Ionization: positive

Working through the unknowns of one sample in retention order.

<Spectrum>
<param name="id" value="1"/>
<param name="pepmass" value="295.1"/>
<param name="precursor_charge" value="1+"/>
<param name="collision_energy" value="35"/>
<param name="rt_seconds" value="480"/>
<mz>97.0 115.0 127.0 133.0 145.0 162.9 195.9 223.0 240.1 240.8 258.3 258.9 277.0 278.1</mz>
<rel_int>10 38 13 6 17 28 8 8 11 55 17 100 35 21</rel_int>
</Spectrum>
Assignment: Tentative composition C11H19O9+. The call may need more than this one scan.

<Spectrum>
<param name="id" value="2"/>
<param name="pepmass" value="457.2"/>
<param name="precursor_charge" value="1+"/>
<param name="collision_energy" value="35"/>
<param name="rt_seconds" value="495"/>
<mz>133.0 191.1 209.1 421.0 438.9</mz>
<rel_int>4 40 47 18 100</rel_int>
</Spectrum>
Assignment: Tentative composition C22H33O10+. The call may need more than this one scan.

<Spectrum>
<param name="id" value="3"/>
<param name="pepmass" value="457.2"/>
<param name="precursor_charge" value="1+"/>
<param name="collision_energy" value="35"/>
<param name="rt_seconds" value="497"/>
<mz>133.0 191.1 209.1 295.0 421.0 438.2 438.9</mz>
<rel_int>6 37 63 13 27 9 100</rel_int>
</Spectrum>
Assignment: Tentative composition C22H33O10+. The call may need more than this one scan.
